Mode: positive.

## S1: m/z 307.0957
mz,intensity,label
307.095,57.4,precursor
293.080,16.3,C18H13O4+ loss of CH2
289.179,26.5,
279.101,27.4,
278.093,21.0,C18H14O3+•
264.078,73.8,C17H12O3+•
251.107,100.0,C17H15O2+ loss of C2O2
247.075,14.7,C17H11O2+ loss of C2H4O2
236.083,34.7,C16H12O2+•
235.076,14.9,C16H11O2+ loss of C3H4O2
220.088,28.8,C16H12O+•
219.081,27.6,C16H11O+ loss of C3H4O3
107.085,14.2,
107.049,12.4,C7H7O+
Which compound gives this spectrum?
Ion formula probably C19H15O4+. Observed at 3.8 min.

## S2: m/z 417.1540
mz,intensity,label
417.152,13.4,precursor
387.143,5.8,C21H23O7+ loss of CH2O
235.097,5.4,C13H15O4+ loss of C9H10O4
233.081,9.3,C13H13O4+ loss of C9H12O4
205.086,4.7,C12H13O3+
191.070,10.7,C11H11O3+
182.053,5.1,
181.050,36.6,C9H9O4+
173.060,12.5,C11H9O2+
168.074,5.4,
167.070,100.0,C9H11O3+
161.060,7.1,C10H9O2+
107.049,11.7,C7H7O+
Identity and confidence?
[M+H-H2O]+ of C22H26O9; a weak lead is Ciwujiatone, COc1cc(C(=O)C2COC(c3cc(OC)c(O)c(OC)c3)C2CO)cc(OC)c1O or something close to it. Observed at 4.0 min.
Chance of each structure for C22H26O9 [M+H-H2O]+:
  0.35 Ciwujiatone, COc1cc(C(=O)C2COC(c3cc(OC)c(O)c(OC)c3)C2CO)cc(OC)c1O
  0.03 COc1cc(C2OCC3C2COC3(O)c2cc(OC)c(O)c(OC)c2)cc(OC)c1O (in silico)
  0.62 other

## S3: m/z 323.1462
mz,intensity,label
323.147,100.0,precursor
305.174,8.6,
291.102,3.6,
287.166,4.0,
263.128,9.2,C15H19O4+ loss of H5NaO2
259.134,3.7,
231.139,3.8,C15H19O2+ loss of H5NaO4
217.122,14.3,C14H17O2+ loss of CH7NaO4
171.116,3.4,C13H15+ loss of C2H9NaO6
161.060,3.8,C10H9O2+ loss of C5H15NaO4
119.086,3.4,C9H11+
107.049,3.4,C7H7O+
95.086,8.5,C7H11+
93.070,7.5,C7H9+
Best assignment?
Ion formula probably C15H24NaO6+. Observed at 3.7 min.

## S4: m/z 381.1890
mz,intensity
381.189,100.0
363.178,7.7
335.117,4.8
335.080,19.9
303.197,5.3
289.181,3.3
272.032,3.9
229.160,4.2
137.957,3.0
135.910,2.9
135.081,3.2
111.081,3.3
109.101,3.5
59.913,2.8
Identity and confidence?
Ion formula probably C20H29O7+. A better scan would help confirm this. Observed at 3.9 min.

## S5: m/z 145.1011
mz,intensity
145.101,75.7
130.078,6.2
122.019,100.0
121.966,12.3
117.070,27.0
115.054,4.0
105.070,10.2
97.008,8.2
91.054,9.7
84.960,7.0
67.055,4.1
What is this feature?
Composition C11H13+; not identified further. Observed at 3.5 min.

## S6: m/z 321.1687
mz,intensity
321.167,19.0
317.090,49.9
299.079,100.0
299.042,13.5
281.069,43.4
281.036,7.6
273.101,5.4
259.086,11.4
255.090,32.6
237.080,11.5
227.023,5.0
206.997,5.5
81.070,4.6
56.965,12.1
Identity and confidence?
Ion formula probably C18H25O5+. A better scan would help confirm this. Some main peaks are unassigned, so the spectrum may be mixed. Observed at 3.7 min.

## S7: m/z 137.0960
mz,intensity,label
137.096,93.5,precursor
122.036,100.0,
119.086,17.3,C9H11+ loss of H2O
109.101,19.7,C8H13+ loss of CO
109.065,18.7,C7H9O+ loss of C2H4
95.086,42.3,C7H11+ loss of C2H2O
95.049,11.3,C6H7O+ loss of C3H6
94.041,28.0,C6H6O+•
93.070,14.3,C7H9+ loss of C2H4O
91.054,28.2,C7H7+ loss of C2H6O
81.070,33.5,C6H9+ loss of C3H4O
79.054,23.8,C6H7+ loss of C3H6O
69.034,15.2,C4H5O+ loss of C5H8
67.055,27.9,C5H7+ loss of C4H6O
Best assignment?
Composition C9H13O+; not identified further. Observed at 3.6 min.

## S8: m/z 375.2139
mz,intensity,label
375.216,100.0,precursor
358.210,6.5,
357.204,51.5,C20H30NaO4+ loss of H2O
357.136,10.3,
339.194,7.9,
329.139,20.3,
267.102,3.0,
195.065,8.8,C10H11O4+ loss of C10H21NaO
167.070,3.4,C9H11O3+
167.034,7.7,C8H7O4+
163.039,8.0,C9H7O3+
153.054,3.0,C8H9O3+
137.060,7.0,C8H9O2+
135.044,3.0,C8H7O2+
What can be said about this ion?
[M+Na]+ of C20H32O5, probably Prostaglandin E2, CCCCCC(O)C=CC1C(O)CC(=O)C1CC=CCCCC(=O)O. Observed at 3.8 min.
Chance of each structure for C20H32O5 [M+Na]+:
  0.71 Prostaglandin E2, CCCCCC(O)C=CC1C(O)CC(=O)C1CC=CCCCC(=O)O
  0.11 PGI2, CCCCCC(O)C=CC1C(O)CC2OC(=CCCCC(=O)O)CC21
  0.18 other

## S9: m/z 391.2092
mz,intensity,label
391.210,100.0,precursor
373.199,22.3,C20H30NaO5+ loss of H2O
203.070,3.2,C12H11O3+ loss of C8H21NaO3
196.073,9.9,C10H12O4+•
195.065,19.4,C10H11O4+ loss of C10H21NaO2
179.070,2.4,C10H11O3+
178.063,9.9,C10H10O3+•
167.071,6.5,C9H11O3+
161.060,12.6,C10H9O2+
153.055,7.7,C8H9O3+
151.039,31.2,C8H7O3+
149.060,20.0,C9H9O2+
137.060,3.7,C8H9O2+
107.049,3.5,C7H7O+
Identity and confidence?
Ion formula probably C20H32NaO6+. Observed at 3.5 min.

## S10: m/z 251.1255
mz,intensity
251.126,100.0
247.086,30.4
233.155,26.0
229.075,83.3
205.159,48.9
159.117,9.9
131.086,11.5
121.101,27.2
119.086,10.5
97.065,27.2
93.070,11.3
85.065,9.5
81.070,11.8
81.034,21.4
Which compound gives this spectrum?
Ion formula probably C12H20NaO4+. Another ion of the same compound would help confirm this. Observed at 3.6 min.

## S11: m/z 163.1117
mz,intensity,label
163.112,100.0,precursor
145.101,16.2,C11H13+ loss of H2O
145.028,10.8,
139.982,6.8,
135.117,17.0,C10H15+ loss of CO
135.044,17.6,
131.049,17.9,
121.101,9.8,C9H13+ loss of C2H2O
119.085,11.7,C9H11+ loss of C2H4O
107.085,14.4,C8H11+ loss of C3H4O
107.049,8.6,C7H7O+ loss of C4H8
93.070,16.8,C7H9+ loss of C4H6O
81.070,8.1,C6H9+ loss of C5H6O
79.054,13.9,C6H7+ loss of C5H8O
Annotation?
Composition C11H15O+; not identified further. Observed at 3.4 min.

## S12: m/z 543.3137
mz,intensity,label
543.314,100.0,precursor
381.262,1.4,C20H38NaO5+ loss of C6H10O5
365.262,1.1,
364.257,1.7,
363.251,15.4,C20H36NaO4+ loss of C6H12O6
315.036,0.9,
299.058,1.4,
203.053,2.2,C6H12NaO6+
140.180,1.0,
Annotation?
Ion C26H48NaO10+, likely [M+Na]+ of C26H48O10; structure open. Observed at 3.3 min.

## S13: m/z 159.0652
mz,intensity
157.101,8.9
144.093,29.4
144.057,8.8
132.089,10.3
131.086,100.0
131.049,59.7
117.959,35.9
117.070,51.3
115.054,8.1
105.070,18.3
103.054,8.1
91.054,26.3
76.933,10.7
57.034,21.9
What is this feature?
Ion formula probably C7H11O4+. A better scan would help confirm this. Observed at 3.6 min.

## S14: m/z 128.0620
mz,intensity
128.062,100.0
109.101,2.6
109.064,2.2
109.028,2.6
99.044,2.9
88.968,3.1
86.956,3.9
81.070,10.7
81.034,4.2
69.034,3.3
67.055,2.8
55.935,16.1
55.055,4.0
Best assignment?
Fragments with one fitting formula: 67.055 C5H7+. Observed at 3.9 min.

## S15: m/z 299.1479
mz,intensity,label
299.149,62.6,precursor
253.195,52.0,
225.113,26.7,C12H17O4+ loss of C3H6O2
211.148,24.7,
189.091,25.6,C12H13O2+ loss of C3H10O4
179.106,27.3,C11H15O2+ loss of C4H8O4
161.096,42.8,C11H13O+ loss of C4H10O5
151.112,23.5,C10H15O+ loss of C5H8O5
145.101,100.0,C11H13+ loss of C4H10O6
133.101,83.4,C10H13+ loss of C5H10O6
131.086,24.7,C10H11+ loss of C5H12O6
99.008,22.0,C4H3O3+
93.070,30.0,C7H9+
81.070,33.3,C6H9+
What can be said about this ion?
Ion formula probably C15H23O6+. A better scan would help confirm this. Observed at 3.5 min.

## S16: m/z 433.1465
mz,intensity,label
433.145,63.2,precursor
401.120,100.0,C19H22NaO8+ loss of CH4O
373.122,9.0,
181.049,30.8,C9H9O4+
121.065,7.4,C8H9O+
74.033,5.8,
56.894,5.7,
What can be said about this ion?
Ion formula probably C20H26NaO9+. Observed at 3.5 min.

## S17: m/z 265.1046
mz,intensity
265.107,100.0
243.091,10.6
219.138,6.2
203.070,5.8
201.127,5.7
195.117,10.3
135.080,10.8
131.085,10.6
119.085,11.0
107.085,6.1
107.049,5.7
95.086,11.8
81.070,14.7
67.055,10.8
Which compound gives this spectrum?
Fragments with one fitting formula: 135.080 C9H11O+, 119.085 C9H11+, 107.085 C8H11+, 107.049 C7H7O+, 95.086 C7H11+, 81.070 C6H9+, 67.055 C5H7+. Candidate ion formulas, none certain: C18H17S+ 0.15. Observed at 3.7 min.

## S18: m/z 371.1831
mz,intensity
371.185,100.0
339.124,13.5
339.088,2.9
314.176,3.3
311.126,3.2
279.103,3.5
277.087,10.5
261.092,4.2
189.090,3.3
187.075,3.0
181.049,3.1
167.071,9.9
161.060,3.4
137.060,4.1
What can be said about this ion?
Ion formula probably C20H28NaO5+. A better scan would help confirm this. Observed at 3.8 min.

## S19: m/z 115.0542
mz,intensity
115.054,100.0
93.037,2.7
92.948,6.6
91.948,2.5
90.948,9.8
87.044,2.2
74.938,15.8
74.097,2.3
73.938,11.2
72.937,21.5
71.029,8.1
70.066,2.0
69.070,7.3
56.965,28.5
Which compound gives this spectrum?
Ion formula probably C9H7+. Possibly formed in the source. Observed at 3.9 min.

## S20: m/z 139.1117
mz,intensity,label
139.112,100.0,precursor
121.101,37.0,C9H13+ loss of H2O
116.966,18.1,
97.065,22.8,C6H9O+ loss of C3H6
95.086,37.9,C7H11+ loss of C2H4O
93.070,45.4,C7H9+ loss of C2H6O
83.049,13.3,C5H7O+ loss of C4H8
81.070,33.7,C6H9+ loss of C3H6O
79.054,16.8,C6H7+ loss of C3H8O
74.097,28.9,
69.070,37.0,C5H9+ loss of C4H6O
67.055,12.7,C5H7+ loss of C4H8O
56.965,52.1,
55.055,13.9,C4H7+ loss of C5H8O
Annotation?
Composition C9H15O+; not identified further. Observed at 3.3 min.
Chance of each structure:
  0.06 Trans,cis-2,6-Nonadienal, CCC=CCCC=CC=O as [M+H]+
  0.05 4-Hydroxynonenal, CCCCCC(O)C=CC=O as [M+H-H2O]+
  0.03 2-prop-2-enylcyclohexan-1-one, C=CCC1CCCCC1=O as [M+H]+
  0.86 other

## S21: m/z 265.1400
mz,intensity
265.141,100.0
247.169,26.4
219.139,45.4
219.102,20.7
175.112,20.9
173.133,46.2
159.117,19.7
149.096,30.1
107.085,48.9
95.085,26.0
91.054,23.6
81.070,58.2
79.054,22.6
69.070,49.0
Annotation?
Ion formula probably C10H21N2O6+. Possibly formed in the source. Observed at 3.7 min.

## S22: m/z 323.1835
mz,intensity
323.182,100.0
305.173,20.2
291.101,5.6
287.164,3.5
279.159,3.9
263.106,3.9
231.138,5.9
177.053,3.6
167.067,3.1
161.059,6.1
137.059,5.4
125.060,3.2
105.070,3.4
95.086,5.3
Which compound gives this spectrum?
Neutral losses: H2O to 305.173. Fragments with one fitting formula: 125.060 C7H9O2+, 105.070 C8H9+, 95.086 C7H11+. Observed at 3.5 min.

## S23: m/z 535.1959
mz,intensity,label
363.123,13.0,C22H19O5+ loss of C8H12O4
351.124,19.5,C21H19O5+ loss of C9H12O4
337.107,25.7,C20H17O5+ loss of C10H14O4
333.111,13.3,
319.098,13.3,
315.122,12.0,C18H19O5+
297.113,24.5,C18H17O4+
285.113,14.6,C17H17O4+
283.096,15.3,C17H15O4+
265.086,18.8,C17H13O3+
203.070,20.8,C12H11O3+
175.076,12.6,C11H11O2+
161.060,14.8,C10H9O2+
137.060,100.0,C8H9O2+
Annotation?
[M+H]+ of C30H30O9; a weak lead is COc1cc(C2Oc3c(OC)cc(C4Oc5c(OC)cc(C=CC=O)cc5C4CO)cc3C2CO)ccc1O or something close to it. Observed at 3.9 min.
Chance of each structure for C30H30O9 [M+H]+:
  0.43 COc1cc(C2Oc3c(OC)cc(C4Oc5c(OC)cc(C=CC=O)cc5C4CO)cc3C2CO)ccc1O
  0.57 other

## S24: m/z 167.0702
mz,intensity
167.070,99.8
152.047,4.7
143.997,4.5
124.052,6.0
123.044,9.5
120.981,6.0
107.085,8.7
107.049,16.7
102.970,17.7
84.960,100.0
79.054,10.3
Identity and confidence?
Ion C9H11O3+, likely [M+H]+ of C9H10O3; structure open. Observed at 4.0 min.

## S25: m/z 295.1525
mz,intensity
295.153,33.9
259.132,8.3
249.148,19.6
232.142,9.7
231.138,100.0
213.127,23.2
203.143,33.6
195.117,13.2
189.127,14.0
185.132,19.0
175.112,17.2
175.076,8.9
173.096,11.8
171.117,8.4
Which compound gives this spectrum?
Neutral losses: CH2O2 to 249.148. Fragments with one fitting formula: 171.117 C13H15+. Observed at 3.5 min.

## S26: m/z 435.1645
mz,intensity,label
435.159,12.4,
417.153,7.1,
309.277,6.7,
263.091,10.5,C14H15O5+ loss of C8H12O4
233.081,70.5,C13H13O4+
195.066,8.0,C10H11O4+
181.050,100.0,C9H9O4+
167.070,42.9,C9H11O3+
107.049,12.6,C7H7O+
82.061,5.5,
77.013,5.8,
58.005,5.0,
53.006,5.4,
What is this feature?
[M+H]+ of C22H26O9; best candidate, uncertain: Ciwujiatone, COc1cc(C(=O)C2COC(c3cc(OC)c(O)c(OC)c3)C2CO)cc(OC)c1O. Observed at 3.5 min.
Chance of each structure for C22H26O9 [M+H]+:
  0.62 Ciwujiatone, COc1cc(C(=O)C2COC(c3cc(OC)c(O)c(OC)c3)C2CO)cc(OC)c1O
  0.38 other

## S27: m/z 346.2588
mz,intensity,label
346.259,14.4,precursor
328.126,9.3,
314.110,6.7,
301.181,10.2,
300.093,12.5,
299.091,9.5,
289.180,10.8,
283.169,19.8,
265.159,7.1,
261.149,8.2,
211.133,11.6,
196.134,7.6,
160.134,10.6,C8H18NO2+ loss of C10H18O3
60.045,100.0,C2H6NO+
Annotation?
Ion formula probably C18H36NO5+. Observed at 3.8 min.

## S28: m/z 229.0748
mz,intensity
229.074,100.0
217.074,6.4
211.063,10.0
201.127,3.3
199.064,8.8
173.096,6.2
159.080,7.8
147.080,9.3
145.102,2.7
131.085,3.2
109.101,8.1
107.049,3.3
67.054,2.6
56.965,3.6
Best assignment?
Neutral losses: H2O to 211.063, CH2O to 199.064. Fragments with one fitting formula: 159.080 C11H11O+, 109.101 C8H13+, 107.049 C7H7O+, 67.054 C5H7+. Observed at 3.5 min.

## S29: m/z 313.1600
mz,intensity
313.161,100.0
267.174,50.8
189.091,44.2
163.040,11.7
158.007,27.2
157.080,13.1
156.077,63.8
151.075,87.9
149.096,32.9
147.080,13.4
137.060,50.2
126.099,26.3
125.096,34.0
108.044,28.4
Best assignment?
Fragments with one fitting formula: 156.077 C6H10N3O2+, 151.075 C9H11O2+, 149.096 C10H13O+, 137.060 C8H9O2+, 125.096 C8H13O+, 108.044 C6H6NO+. Observed at 3.6 min.

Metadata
Source given for the study: C57BL/6N
MS platform: Q Exactive
Sample: method: C18 reverse phase, positive mode, Q Exactive; material: rodent bedding; latitude and longitude as deposited: 42.06 N, 87.67 W; extract: methanol-water (1:1); time: surgery
Study: ONR Primary - Stool
Repository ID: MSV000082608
